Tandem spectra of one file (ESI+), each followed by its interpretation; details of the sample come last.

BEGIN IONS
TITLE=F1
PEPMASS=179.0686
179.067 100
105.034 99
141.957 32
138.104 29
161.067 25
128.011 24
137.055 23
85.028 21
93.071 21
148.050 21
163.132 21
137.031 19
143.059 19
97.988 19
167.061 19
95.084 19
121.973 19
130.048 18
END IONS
Fragments with one fitting formula: 93.071 C7H9+, 85.028 C4H5O2+. No formula scored well. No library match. Observed at 2.0 min.

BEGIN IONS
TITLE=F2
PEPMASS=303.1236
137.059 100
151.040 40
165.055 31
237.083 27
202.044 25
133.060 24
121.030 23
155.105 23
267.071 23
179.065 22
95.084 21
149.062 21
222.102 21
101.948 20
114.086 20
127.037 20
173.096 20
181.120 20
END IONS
Best ion formula, uncertain: C17H19O5+. Much of the strong signal is not assigned to this ion. Observed at 1.8 min.

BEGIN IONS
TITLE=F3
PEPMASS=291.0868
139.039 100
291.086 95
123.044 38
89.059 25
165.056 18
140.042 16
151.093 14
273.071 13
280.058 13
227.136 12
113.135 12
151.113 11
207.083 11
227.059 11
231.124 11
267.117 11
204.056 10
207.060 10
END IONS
Ion formula C15H15O6+; adduct and structure open. Observed at 2.1 min.

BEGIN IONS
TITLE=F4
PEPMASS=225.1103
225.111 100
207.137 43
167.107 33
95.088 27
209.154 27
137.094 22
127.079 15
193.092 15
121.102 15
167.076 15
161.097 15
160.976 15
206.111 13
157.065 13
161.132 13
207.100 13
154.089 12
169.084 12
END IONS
Best ion formula, uncertain: C10H18NaO4+. A better scan would help confirm this. Much of the strong signal is not assigned to this ion. Observed at 1.8 min.

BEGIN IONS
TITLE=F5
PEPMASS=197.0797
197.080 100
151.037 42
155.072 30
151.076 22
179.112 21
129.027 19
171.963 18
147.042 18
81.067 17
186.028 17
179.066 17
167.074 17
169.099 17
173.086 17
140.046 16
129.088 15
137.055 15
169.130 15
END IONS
Ion formula C10H13O4+; adduct and structure open. A better scan would help confirm this. Much of the strong signal is not assigned to this ion. Observed at 2.0 min.

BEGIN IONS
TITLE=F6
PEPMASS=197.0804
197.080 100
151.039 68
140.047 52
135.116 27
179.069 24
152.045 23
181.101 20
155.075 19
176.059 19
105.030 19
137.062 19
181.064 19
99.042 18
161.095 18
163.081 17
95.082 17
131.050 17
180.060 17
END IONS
Ion formula C10H13O4+; adduct and structure open. Much of the strong signal is not assigned to this ion. Observed at 1.9 min.

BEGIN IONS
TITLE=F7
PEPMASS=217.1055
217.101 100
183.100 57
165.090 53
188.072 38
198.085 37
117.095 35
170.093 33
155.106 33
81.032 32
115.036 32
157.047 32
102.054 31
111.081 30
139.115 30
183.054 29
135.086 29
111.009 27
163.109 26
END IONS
No formula scored well. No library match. Observed at 1.9 min.

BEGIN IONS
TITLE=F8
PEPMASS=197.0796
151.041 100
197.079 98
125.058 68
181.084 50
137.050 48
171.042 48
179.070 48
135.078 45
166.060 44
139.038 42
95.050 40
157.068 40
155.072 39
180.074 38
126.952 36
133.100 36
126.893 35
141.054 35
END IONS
Best ion formula, uncertain: C8H14NaO4+. Another ion of the same compound would help confirm this. Much of the strong signal is not assigned to this ion. Observed at 2.0 min.

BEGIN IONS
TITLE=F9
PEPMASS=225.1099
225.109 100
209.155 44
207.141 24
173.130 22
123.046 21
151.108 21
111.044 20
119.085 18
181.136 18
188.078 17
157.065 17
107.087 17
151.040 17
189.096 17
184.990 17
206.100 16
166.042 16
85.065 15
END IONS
Best ion formula, uncertain: C10H18NaO4+. A better scan would help confirm this. Much of the strong signal is not assigned to this ion. Observed at 1.9 min.

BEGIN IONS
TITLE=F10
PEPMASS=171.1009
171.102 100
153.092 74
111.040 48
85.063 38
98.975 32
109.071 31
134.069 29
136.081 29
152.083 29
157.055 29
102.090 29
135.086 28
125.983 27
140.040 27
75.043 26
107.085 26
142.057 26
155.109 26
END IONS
Best ion formula, uncertain: C9H15O3+. Much of the strong signal is not assigned to this ion. Observed at 1.9 min.

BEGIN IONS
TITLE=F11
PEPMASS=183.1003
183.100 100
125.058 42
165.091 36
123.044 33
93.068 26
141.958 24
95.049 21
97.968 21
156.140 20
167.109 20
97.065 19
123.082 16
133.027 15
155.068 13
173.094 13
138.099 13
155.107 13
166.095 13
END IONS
Best ion formula, uncertain: C6H11N6O+. A better scan would help confirm this. Observed at 2.0 min.

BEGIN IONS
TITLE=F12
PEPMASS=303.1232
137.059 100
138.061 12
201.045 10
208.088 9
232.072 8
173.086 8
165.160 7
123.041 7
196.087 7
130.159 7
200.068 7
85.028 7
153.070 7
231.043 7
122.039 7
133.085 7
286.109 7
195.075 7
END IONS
Best ion formula, uncertain: C17H19O5+. Observed at 2.0 min.
Fragment ions: 85.028 C4H5O2+; 137.059 C8H9O2+; 153.070 C12H9+

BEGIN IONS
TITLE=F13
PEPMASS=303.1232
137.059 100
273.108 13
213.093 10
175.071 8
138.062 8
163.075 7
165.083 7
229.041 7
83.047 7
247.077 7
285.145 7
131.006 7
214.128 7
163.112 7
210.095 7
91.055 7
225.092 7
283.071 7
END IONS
Likely formula C17H18O5 ([M+H]+, ion C17H19O5+). Observed at 2.0 min.
Fragment ions: 91.055 C7H7+; 137.059 C8H9O2+; 163.075 C10H11O2+; 163.112 C11H15O+; 225.092 C15H13O2+ loss of C2H6O3

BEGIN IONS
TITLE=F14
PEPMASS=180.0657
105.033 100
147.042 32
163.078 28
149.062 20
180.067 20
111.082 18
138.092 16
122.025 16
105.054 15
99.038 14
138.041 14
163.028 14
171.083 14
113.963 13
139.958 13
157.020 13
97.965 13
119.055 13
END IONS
Tentatively Hippuric acid, O=C(O)CNC(=O)c1ccccc1 (C9H9NO3, [M+H]+). Much of the strong signal is not assigned to this ion. Observed at 2.1 min.

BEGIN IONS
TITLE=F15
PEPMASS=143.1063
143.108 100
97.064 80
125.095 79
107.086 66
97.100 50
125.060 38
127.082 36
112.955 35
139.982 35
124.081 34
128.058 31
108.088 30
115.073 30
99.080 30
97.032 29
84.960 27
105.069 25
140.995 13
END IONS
Ion formula C8H15O2+; adduct and structure open. Observed at 2.0 min.

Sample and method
Listed for the study as a whole: Homo sapiens, environmental samples
Instrument: maXis
Preparation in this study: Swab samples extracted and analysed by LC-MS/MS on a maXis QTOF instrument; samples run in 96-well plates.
Material: house floor surface
Title: Amazon skin and environmental samples
